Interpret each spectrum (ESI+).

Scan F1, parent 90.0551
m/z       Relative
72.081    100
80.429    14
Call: Tentative composition C3H8NO2+. This scan alone may not settle the call. Much of the strong signal is not assigned to this ion. RT 13.6 min. Collision energy 30.

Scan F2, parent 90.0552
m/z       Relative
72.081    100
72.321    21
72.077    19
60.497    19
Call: The ion is C3H8NO2+. This scan alone may not settle the call. Much of the strong signal is not assigned to this ion. RT 14.1 min. Collision energy 30.

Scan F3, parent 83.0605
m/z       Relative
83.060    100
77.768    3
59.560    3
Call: The ion is C4H7N2+. This scan alone may not settle the call. RT 13.6 min. Collision energy 30.

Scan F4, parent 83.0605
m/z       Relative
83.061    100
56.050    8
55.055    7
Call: Likely formula C4H6N2 ([M+H]+, ion C4H7N2+). RT 13.6 min. Collision energy 30.
Possible structures for C4H6N2 [M+H]+ (probability): 0.10 Fomepizole, Cc1cn[nH]c1; 0.05 4-methylimidazole, Cc1cnc[nH]1; 0.04 N-methylpyrazole, Cn1cccn1; 0.03 5-methyl-1H-pyrazole, Cc1ccn[nH]1; 0.03 1-Methylimidazole, Cn1ccnc1; 0.75 other
Peak assignments: m/z 56.050 C3H6N+ loss of HCN; m/z 83.061 precursor

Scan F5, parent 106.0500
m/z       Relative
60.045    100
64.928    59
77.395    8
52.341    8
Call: Likely formula C3H7NO3 ([M+H]+, ion C3H8NO3+). Class: Carboxylic acids and derivatives. RT 13.8 min. Collision energy 30.
Possible structures for C3H7NO3 [M+H]+ (probability): 0.18 SERINE, NC(CO)C(=O)O; 0.06 [(1S)-1-carboxyethyl]-oxidoazanium, CC([NH2+][O-])C(=O)O; 0.05 Isoserine, NCC(O)C(=O)O; 0.71 other
Peak assignments: m/z 60.045 C2H6NO+ loss of CH2O2

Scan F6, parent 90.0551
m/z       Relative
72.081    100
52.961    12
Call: The ion is C3H8NO2+. This scan alone may not settle the call. Much of the strong signal is not assigned to this ion. RT 13.8 min. Collision energy 30.

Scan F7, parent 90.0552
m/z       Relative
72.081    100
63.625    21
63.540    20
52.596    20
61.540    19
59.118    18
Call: The ion is C3H8NO2+. This scan alone may not settle the call. Much of the strong signal is not assigned to this ion. RT 13.9 min. Collision energy 30.

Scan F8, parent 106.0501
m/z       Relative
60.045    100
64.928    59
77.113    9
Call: Likely formula C3H7NO3 ([M+H]+, ion C3H8NO3+). Class: Carboxylic acids and derivatives. RT 13.6 min. Collision energy 30.
Possible structures for C3H7NO3 [M+H]+ (probability): 0.18 SERINE, NC(CO)C(=O)O; 0.06 [(1S)-1-carboxyethyl]-oxidoazanium, CC([NH2+][O-])C(=O)O; 0.05 Isoserine, NCC(O)C(=O)O; 0.71 other
Peak assignments: m/z 60.045 C2H6NO+ loss of CH2O2

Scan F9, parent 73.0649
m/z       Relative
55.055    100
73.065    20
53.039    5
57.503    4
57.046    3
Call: The ion is C4H9O+. RT 13.7 min. Collision energy 30.
Possible structures for C4H8O [M+H]+ (probability): 0.16 2-methylpropanal, CC(C)C=O; 0.09 Butanone, CCC(C)=O; 0.04 Butanal, CCCC=O; 0.71 other
Peak assignments: m/z 55.055 C4H7+ loss of H2O; m/z 73.065 precursor

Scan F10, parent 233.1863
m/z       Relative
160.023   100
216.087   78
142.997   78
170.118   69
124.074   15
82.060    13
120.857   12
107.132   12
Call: Tentative composition C11H25N2O3+. Much of the strong signal is not assigned to this ion. The spectrum may be mixed. RT 13.7 min. Collision energy 30.

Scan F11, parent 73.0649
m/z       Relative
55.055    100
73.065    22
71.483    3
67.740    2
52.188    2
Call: The ion is C4H9O+. This scan alone may not settle the call. RT 13.8 min. Collision energy 30.
Possible structures for C4H8O [M+H]+ (probability): 0.13 2-methylpropanal, CC(C)C=O; 0.07 Butanone, CCC(C)=O; 0.03 Butanal, CCCC=O; 0.77 other
Peak assignments: m/z 55.055 C4H7+ loss of H2O; m/z 73.065 precursor

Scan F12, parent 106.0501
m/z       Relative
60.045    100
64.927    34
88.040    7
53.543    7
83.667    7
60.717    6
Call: Tentatively SERINE, NC(CO)C(=O)O (C3H7NO3, [M+H]+). Class: Carboxylic acids and derivatives. RT 13.9 min. Collision energy 30.
Possible structures for C3H7NO3 [M+H]+ (probability): 0.62 SERINE, NC(CO)C(=O)O; 0.38 other
Peak assignments: m/z 60.045 C2H6NO+ loss of CH2O2; m/z 88.040 C3H6NO2+ loss of H2O

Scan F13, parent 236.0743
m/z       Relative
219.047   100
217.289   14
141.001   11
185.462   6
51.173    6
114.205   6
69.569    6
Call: [M+NH4]+ of C12H10O2S: Diphenylsulfone, O=S(=O)(c1ccccc1)c1ccccc1. Class: Benzene and substituted derivatives. RT 13.7 min. Collision energy 30.
Possible structures for C12H10O2S [M+NH4]+ (probability): 0.95 Diphenylsulfone, O=S(=O)(c1ccccc1)c1ccccc1; 0.05 other
Peak assignments: m/z 141.001 C6H5O2S+ from *S(=O)(=O)c1ccccc1; m/z 219.047 C12H11O2S+ loss of NH3

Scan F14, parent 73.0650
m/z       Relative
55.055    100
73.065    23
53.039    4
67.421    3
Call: Likely formula C4H8O ([M+H]+, ion C4H9O+). Class: Organooxygen compounds. RT 13.7 min. Collision energy 30.
Possible structures for C4H8O [M+H]+ (probability): 0.47 Butanone, CCC(C)=O; 0.11 2-methylpropanal, CC(C)C=O; 0.42 other
Peak assignments: m/z 55.055 C4H7+ loss of H2O; m/z 73.065 precursor

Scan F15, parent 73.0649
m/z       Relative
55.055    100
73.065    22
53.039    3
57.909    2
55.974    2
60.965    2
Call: Likely formula C4H8O ([M+H]+, ion C4H9O+). Class: Organooxygen compounds. This scan alone may not settle the call. RT 13.9 min. Collision energy 30.
Possible structures for C4H8O [M+H]+ (probability): 0.30 2-methylpropanal, CC(C)C=O; 0.18 Butanone, CCC(C)=O; 0.05 Butanal, CCCC=O; 0.47 other
Peak assignments: m/z 55.055 C4H7+ loss of H2O; m/z 73.065 precursor

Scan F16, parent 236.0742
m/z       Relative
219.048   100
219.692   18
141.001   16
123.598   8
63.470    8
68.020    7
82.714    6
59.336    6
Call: The ion is C12H14NO2S+. RT 14.1 min. Collision energy 30.
Peak assignments: m/z 141.001 C6H5O2S+ loss of C6H9N; m/z 219.048 C12H11O2S+ loss of NH3

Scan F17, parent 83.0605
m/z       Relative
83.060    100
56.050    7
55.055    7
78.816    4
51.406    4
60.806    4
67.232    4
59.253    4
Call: Likely formula C4H6N2 ([M+H]+, ion C4H7N2+). RT 14.1 min. Collision energy 30.

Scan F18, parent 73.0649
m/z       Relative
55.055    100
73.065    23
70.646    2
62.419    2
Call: The ion is C4H9O+. Class: Organooxygen compounds. This scan alone may not settle the call. RT 13.8 min. Collision energy 30.
Possible structures for C4H8O [M+H]+ (probability): 0.31 Butanone, CCC(C)=O; 0.15 2-methylpropanal, CC(C)C=O; 0.05 Butanal, CCCC=O; 0.49 other
Peak assignments: m/z 55.055 C4H7+ loss of H2O; m/z 73.065 precursor

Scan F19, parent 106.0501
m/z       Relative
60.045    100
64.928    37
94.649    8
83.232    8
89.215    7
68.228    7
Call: Tentatively SERINE, NC(CO)C(=O)O (C3H7NO3, [M+H]+). Class: Carboxylic acids and derivatives. RT 13.7 min. Collision energy 30.
Possible structures for C3H7NO3 [M+H]+ (probability): 0.61 SERINE, NC(CO)C(=O)O; 0.39 other
Peak assignments: m/z 60.045 C2H6NO+ loss of CH2O2

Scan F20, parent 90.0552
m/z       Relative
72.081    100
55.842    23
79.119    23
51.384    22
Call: The ion is C3H8NO2+. This scan alone may not settle the call. Much of the strong signal is not assigned to this ion. RT 14.1 min. Collision energy 30.

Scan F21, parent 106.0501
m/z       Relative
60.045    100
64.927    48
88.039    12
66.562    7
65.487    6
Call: Tentatively SERINE, NC(CO)C(=O)O (C3H7NO3, [M+H]+). Class: Carboxylic acids and derivatives. RT 14.1 min. Collision energy 30.
Possible structures for C3H7NO3 [M+H]+ (probability): 0.61 SERINE, NC(CO)C(=O)O; 0.39 other
Peak assignments: m/z 60.045 C2H6NO+ loss of CH2O2; m/z 88.039 C3H6NO2+ loss of H2O

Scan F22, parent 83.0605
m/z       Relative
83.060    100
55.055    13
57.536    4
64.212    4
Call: The ion is C4H7N2+. This scan alone may not settle the call. RT 14.0 min. Collision energy 30.

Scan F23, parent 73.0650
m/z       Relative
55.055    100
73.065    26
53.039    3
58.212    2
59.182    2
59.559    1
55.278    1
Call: Likely formula C4H8O ([M+H]+, ion C4H9O+). RT 14.0 min. Collision energy 30.
Possible structures for C4H8O [M+H]+ (probability): 0.18 Butanal, CCCC=O; 0.09 2-methylpropanal, CC(C)C=O; 0.07 Butanone, CCC(C)=O; 0.05 Cyclobutanol, OC1CCC1; 0.03 Tetrahydrofuran, C1CCOC1; 0.58 other
Peak assignments: m/z 55.055 C4H7+ loss of H2O; m/z 73.065 precursor

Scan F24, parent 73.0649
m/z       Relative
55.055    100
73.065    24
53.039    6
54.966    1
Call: The ion is C4H9O+. RT 14.0 min. Collision energy 30.
Possible structures for C4H8O [M+H]+ (probability): 0.14 2-methylpropanal, CC(C)C=O; 0.08 Butanone, CCC(C)=O; 0.04 Butanal, CCCC=O; 0.74 other
Peak assignments: m/z 55.055 C4H7+ loss of H2O; m/z 73.065 precursor

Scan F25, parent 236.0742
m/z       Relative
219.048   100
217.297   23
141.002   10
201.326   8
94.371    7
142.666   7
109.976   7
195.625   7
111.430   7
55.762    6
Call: Tentative composition C12H14NO2S+. RT 13.7 min. Collision energy 30.
Peak assignments: m/z 141.002 C6H5O2S+ loss of C6H9N; m/z 219.048 C12H11O2S+ loss of NH3

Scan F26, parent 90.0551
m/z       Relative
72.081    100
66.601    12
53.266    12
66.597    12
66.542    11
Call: The ion is C3H8NO2+. This scan alone may not settle the call. Much of the strong signal is not assigned to this ion. RT 13.8 min. Collision energy 30.

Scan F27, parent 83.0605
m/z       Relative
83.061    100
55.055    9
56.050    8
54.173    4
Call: Likely formula C4H6N2 ([M+H]+, ion C4H7N2+). RT 14.0 min. Collision energy 30.

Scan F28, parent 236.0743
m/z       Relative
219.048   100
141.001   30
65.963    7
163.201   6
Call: Tentative composition C12H14NO2S+. RT 13.8 min. Collision energy 30.
Peak assignments: m/z 141.001 C6H5O2S+ loss of C6H9N; m/z 219.048 C12H11O2S+ loss of NH3

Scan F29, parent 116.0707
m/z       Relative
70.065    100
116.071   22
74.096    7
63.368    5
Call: [M+H]+ of C5H9NO2; probably Proline, O=C(O)C1CCCN1 or a near isomer. Class: Carboxylic acids and derivatives. RT 13.9 min. Collision energy 30.
Possible structures for C5H9NO2 [M+H]+ (probability): 0.39 Proline, O=C(O)C1CCCN1; 0.03 2-(prop-1-enylamino)acetic acid, CC=CNCC(=O)O; 0.58 other
Peak assignments: m/z 70.065 C4H8N+ loss of CH2O2; m/z 116.071 precursor

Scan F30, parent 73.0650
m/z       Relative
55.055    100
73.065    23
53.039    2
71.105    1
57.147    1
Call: The ion is C4H9O+. RT 14.1 min. Collision energy 30.
Possible structures for C4H8O [M+H]+ (probability): 0.14 2-methylpropanal, CC(C)C=O; 0.08 Butanone, CCC(C)=O; 0.03 Butanal, CCCC=O; 0.75 other
Peak assignments: m/z 55.055 C4H7+ loss of H2O; m/z 73.065 precursor

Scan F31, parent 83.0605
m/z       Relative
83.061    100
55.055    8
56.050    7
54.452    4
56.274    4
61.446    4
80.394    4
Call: Likely formula C4H6N2 ([M+H]+, ion C4H7N2+). RT 13.8 min. Collision energy 30.

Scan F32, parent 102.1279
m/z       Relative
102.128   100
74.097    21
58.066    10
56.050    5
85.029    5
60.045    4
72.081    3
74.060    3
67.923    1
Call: Tentatively Triethylamine, CCN(CC)CC (C6H15N, [M+H]+). Class: Organonitrogen compounds. RT 13.8 min. Collision energy 30.
Possible structures for C6H15N [M+H]+ (probability): 0.68 Triethylamine, CCN(CC)CC; 0.05 hexylamine, CCCCCCN; 0.27 other
Peak assignments: m/z 58.066 C3H8N+ loss of C3H8; m/z 72.081 C4H10N+ loss of C2H6; m/z 74.097 C4H12N+ loss of C2H4; m/z 102.128 precursor

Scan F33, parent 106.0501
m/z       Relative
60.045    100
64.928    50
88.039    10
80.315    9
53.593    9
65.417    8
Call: Tentatively SERINE, NC(CO)C(=O)O (C3H7NO3, [M+H]+). Class: Carboxylic acids and derivatives. RT 13.5 min. Collision energy 30.
Possible structures for C3H7NO3 [M+H]+ (probability): 0.61 SERINE, NC(CO)C(=O)O; 0.39 other
Peak assignments: m/z 60.045 C2H6NO+ loss of CH2O2; m/z 88.039 C3H6NO2+ loss of H2O

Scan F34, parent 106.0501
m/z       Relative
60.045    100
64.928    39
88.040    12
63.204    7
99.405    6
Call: Tentatively SERINE, NC(CO)C(=O)O (C3H7NO3, [M+H]+). Class: Carboxylic acids and derivatives. RT 14.0 min. Collision energy 30.
Possible structures for C3H7NO3 [M+H]+ (probability): 0.62 SERINE, NC(CO)C(=O)O; 0.38 other
Peak assignments: m/z 60.045 C2H6NO+ loss of CH2O2; m/z 88.040 C3H6NO2+ loss of H2O

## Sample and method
Sample origin: Arabidopsis thaliana
MS platform: Thermo Q Exactive HF hybrid Orbitrap
Method: HILIC amide, positive mode
Material: plant tissue
Title: Arabidopsis Nit1 knockout metabolomics
Repository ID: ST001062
